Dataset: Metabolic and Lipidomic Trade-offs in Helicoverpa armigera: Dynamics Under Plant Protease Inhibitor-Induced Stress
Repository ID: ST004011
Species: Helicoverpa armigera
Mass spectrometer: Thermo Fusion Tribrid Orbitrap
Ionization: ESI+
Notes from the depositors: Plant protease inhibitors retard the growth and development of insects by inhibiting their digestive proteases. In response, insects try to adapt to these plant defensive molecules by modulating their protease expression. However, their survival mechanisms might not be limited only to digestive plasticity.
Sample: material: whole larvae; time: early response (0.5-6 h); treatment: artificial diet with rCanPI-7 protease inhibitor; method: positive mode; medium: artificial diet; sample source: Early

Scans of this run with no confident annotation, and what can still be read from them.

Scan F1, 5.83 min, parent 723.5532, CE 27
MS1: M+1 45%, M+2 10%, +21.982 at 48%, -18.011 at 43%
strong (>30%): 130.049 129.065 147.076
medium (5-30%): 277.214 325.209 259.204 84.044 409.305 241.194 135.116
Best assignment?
By mass alone: 147.076 C5H11N2O3+, 135.116 C10H15+, 130.049 C5H8NO3+, 129.065 C5H9N2O2+, 84.044 C4H6NO+.

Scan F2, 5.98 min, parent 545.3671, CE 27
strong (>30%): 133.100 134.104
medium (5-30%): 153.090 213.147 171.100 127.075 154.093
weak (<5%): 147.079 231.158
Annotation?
By mass alone: 171.100 C9H15O3+, 133.100 C10H13+, 127.075 C7H11O2+. The spectrum may be mixed.

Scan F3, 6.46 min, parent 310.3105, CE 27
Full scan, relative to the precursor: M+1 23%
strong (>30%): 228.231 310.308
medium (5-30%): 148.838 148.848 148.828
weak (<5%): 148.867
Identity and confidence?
[M+H]+ of C20H39NO; a weak lead is N-cyclohexyltetradecanamide, CCCCCCCCCCCCCC(=O)NC1CCCCC1 or something close to it. (p = 0.64).
Possible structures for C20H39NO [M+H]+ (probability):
N-cyclohexyltetradecanamide, CCCCCCCCCCCCCC(=O)NC1CCCCC1: 0.64
none of these: 0.36
Assigned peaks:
310.308: C20H40NO+ (precursor)
228.231: C14H30NO+ (loss of C6H10)

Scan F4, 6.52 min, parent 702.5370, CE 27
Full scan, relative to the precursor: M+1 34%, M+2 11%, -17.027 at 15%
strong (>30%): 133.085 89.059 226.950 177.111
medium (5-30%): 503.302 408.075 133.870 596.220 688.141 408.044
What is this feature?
[M+NH4]+ of C35H72O12; a weak lead is CCCCCCCCCCCCCOCCOCCOCCOCCOCCOCCOCCOCCOCCOCCOCCO or something close to it. (p = 0.51).
Possible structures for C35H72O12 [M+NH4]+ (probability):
CCCCCCCCCCCCCOCCOCCOCCOCCOCCOCCOCCOCCOCCOCCOCCO: 0.45
none of these: 0.55
Assigned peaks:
177.111: C8H17O4+
133.085: C6H13O3+
89.059: C4H9O2+

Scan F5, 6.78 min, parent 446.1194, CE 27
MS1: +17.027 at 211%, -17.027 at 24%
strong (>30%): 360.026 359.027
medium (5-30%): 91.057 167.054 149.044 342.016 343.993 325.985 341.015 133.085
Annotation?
By mass alone: 149.044 C5H9O5+, 133.085 C6H13O3+.

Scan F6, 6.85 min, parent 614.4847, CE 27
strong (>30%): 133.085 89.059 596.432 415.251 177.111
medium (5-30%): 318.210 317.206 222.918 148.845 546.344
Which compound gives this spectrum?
Ion formula probably C31H68NO10+. (p = 0.63) The spectrum may be mixed.
Possible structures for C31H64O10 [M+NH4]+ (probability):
CCCCCCCCCCCCCOCCOCCOCCOCCOCCOCCOCCOCCOCCO: 0.16
none of these: 0.84
Assigned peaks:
415.251: C18H39O10+
177.111: C8H17O4+
133.085: C6H13O3+
89.059: C4H9O2+

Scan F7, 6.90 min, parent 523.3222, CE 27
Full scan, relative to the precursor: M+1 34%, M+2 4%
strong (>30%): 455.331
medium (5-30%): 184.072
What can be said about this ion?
Candidate ion formulas, none certain: C24H47N2O10+ (77% of fragment height).

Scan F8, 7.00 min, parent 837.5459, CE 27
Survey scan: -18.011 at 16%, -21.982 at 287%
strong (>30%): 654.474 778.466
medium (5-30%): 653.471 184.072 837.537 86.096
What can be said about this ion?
Losses from the precursor: C3H9N to 778.466. By mass alone: 86.096 C5H12N+.

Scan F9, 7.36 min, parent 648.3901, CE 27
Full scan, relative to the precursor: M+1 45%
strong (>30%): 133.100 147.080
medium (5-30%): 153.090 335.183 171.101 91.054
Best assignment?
Ion formula probably C39H54NO7+. (p = 0.55).
Assigned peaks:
335.183: C19H27O5+
171.101: C9H15O3+
153.090: C9H13O2+
147.080: C10H11O+
133.100: C10H13+
91.054: C7H7+

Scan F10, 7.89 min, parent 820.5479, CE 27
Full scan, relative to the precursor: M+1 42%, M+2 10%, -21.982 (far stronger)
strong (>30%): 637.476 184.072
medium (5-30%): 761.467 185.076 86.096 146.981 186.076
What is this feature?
A weak lead: PC 36:4;O, C44H80NO9P, [M+Na]+. This ion alone may not settle the call. (p = 0.62).
Assigned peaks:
761.467: C41H71NaO9P+ (loss of C3H9N)
146.981: C2H5NaO4P+
86.096: C5H12N+

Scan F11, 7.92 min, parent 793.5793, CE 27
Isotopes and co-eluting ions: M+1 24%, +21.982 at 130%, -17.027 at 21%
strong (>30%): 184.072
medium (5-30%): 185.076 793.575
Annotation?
Probably PC 34:1;O2, C42H82NO10P, as [M+H]+. The selected precursor is its M+1 isotope peak. (p = 0.71)

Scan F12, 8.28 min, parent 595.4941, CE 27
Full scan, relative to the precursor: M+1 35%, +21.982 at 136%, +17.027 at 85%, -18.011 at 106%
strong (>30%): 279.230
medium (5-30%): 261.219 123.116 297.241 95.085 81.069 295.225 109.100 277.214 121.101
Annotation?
Ion formula probably C36H67O6+. (p = 0.76).
Assigned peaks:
297.241: C18H33O3+
295.225: C18H31O3+
279.230: C18H31O2+
277.214: C18H29O2+
261.219: C18H29O+
123.116: C9H15+
121.101: C9H13+
109.100: C8H13+
95.085: C7H11+
81.069: C6H9+

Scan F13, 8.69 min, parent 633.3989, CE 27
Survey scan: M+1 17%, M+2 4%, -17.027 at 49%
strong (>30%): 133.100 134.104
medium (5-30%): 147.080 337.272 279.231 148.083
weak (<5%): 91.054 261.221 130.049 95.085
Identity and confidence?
By mass alone: 133.100 C10H13+. Candidate ion formulas, none certain: C30H58N4O8P+ (96% of fragment height).

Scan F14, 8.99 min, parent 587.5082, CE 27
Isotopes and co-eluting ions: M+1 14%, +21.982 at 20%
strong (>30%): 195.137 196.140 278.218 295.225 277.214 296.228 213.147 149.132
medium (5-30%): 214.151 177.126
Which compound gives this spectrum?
C34H68NO6+; most likely C34H64O6 as [M+NH4]+. No structure assigned. The selected precursor is its M+1 isotope peak. (p = 0.85)

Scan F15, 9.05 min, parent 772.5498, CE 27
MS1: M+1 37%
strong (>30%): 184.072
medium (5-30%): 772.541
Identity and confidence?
Probably PC 34:3;O, C42H78NO9P, as [M+H]+. (p = 0.82).
Assigned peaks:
772.541: C42H79NO9P+ (precursor)
184.072: C5H15NO4P+

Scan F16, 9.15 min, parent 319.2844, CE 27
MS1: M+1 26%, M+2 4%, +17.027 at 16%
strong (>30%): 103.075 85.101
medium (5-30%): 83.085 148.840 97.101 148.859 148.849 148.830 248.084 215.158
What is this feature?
Ion formula probably C18H39O4+. (p = 0.66).
Assigned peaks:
103.075: C5H11O2+
97.101: C7H13+
85.101: C6H13+
83.085: C6H11+

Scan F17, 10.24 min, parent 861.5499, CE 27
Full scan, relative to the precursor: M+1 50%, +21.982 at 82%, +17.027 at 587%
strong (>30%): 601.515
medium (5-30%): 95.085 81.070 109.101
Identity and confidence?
C45H82O13P+; most likely C45H81O13P as [M+H]+. No structure assigned. (p = 0.87).
Assigned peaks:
601.515: C39H69O4+
109.101: C8H13+
95.085: C7H11+
81.070: C6H9+

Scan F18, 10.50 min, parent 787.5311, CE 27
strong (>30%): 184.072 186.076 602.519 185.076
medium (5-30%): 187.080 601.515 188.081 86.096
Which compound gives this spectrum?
The ion is C42H77NO10P+. The selected precursor is its M+1 isotope peak. The spectrum may be mixed.

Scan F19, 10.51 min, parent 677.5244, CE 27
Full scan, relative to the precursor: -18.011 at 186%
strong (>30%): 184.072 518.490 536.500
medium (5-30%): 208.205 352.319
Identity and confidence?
Ion formula probably C36H74N2O7P+. This ion alone may not settle the call. (p = 0.58).
Assigned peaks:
536.500: C34H66NO3+
518.490: C34H64NO2+
352.319: C22H42NO2+
208.205: C14H26N+
184.072: C5H15NO4P+

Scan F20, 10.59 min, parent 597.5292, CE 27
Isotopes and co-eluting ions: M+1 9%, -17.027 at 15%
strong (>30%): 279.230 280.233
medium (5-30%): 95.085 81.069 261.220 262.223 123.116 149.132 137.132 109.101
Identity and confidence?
C36H70NO5+; most likely C36H66O5 as [M+NH4]+. No structure assigned. Class: Fatty Acyls. The selected precursor is its M+1 isotope peak. (p = 0.88)

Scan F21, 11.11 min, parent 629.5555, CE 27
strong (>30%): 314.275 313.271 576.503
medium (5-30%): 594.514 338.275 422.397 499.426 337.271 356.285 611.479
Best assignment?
The ion is C37H74NO6+. The selected precursor is its M+1 isotope peak.

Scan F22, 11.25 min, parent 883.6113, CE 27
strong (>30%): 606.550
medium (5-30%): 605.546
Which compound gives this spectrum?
The ion is C45H89NO13P+. The selected precursor is its M+1 isotope peak.

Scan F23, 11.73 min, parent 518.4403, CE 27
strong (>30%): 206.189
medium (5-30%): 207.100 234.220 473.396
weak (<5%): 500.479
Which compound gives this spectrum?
Candidate ion formulas, none certain: C29H60NO6+ (51% of fragment height). The first would be C29H56O6 as [M+NH4]+. If C29H60NO6+: peaks explained: 234.220 C16H28N+, 207.100 C12H15O3+, 206.189 C14H24N+. The spectrum may be mixed.

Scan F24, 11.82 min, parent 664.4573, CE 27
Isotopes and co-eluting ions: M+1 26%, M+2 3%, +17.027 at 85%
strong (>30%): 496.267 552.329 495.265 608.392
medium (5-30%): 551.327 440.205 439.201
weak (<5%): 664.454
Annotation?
The ion is C42H64O4P+. The selected precursor is its M+1 isotope peak.

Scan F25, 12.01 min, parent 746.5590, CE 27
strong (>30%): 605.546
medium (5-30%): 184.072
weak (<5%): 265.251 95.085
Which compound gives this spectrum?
Candidate ion formulas, none certain: C44H76NO8+ (93% of fragment height).

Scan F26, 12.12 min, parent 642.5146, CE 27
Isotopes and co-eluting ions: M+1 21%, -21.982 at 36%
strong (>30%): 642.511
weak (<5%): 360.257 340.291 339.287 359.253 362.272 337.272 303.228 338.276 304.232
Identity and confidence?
The ion is C39H70NaO5+. The selected precursor is its M+1 isotope peak.

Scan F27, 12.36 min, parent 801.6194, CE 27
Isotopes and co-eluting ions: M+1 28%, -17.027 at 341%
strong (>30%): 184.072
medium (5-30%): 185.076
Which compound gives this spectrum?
Ion formula probably C45H87NO8P+.

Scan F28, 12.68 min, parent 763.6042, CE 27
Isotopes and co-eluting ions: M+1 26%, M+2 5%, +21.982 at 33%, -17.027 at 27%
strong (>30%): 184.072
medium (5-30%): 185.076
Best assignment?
Lipid PC 34:0 (C42H84NO8P, [M+H]+); chains and positions are not fixed. The selected precursor is its M+1 isotope peak. (p = 0.93)

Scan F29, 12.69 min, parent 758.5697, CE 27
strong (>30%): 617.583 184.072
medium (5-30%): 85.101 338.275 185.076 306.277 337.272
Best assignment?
C42H81NO8P+; most likely C42H80NO8P as [M+H]+. No structure assigned. (p = 0.96) The spectrum may be mixed.
Assigned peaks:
617.583: C41H77O3+
337.272: C21H37O3+
306.277: C20H36NO+
184.072: C5H15NO4P+
85.101: C6H13+

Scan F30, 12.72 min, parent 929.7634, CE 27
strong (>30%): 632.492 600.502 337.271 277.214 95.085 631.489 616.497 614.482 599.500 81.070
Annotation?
The ion is C57H102NO8+. The selected precursor is its M+1 isotope peak. (p = 0.94)

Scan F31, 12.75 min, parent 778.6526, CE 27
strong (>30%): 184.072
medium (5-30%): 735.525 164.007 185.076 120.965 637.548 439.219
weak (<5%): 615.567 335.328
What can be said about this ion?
A weak lead: PC O-35:1, C43H86NO7P, [M+NH4]+. The selected precursor is its M+1 isotope peak. (p = 0.67) The spectrum may be mixed.

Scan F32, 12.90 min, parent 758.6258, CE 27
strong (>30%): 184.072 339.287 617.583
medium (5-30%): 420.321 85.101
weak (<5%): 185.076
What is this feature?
Lipid SM 38:2;O2 (C43H85N2O6P, [M+H]+); chains and positions are not fixed. The selected precursor is its M+1 isotope peak. (p = 0.91) The spectrum may be mixed.

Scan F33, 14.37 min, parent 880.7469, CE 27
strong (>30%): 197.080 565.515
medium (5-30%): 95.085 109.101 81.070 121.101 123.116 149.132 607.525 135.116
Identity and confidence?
By mass alone: 149.132 C11H17+, 135.116 C10H15+, 123.116 C9H15+, 121.101 C9H13+, 109.101 C8H13+, 95.085 C7H11+, 81.070 C6H9+. The spectrum may be mixed.

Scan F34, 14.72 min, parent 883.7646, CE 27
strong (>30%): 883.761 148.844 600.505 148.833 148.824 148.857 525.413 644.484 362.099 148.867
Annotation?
Ion formula probably C57H101O6+. The selected precursor is its M+2 isotope peak.
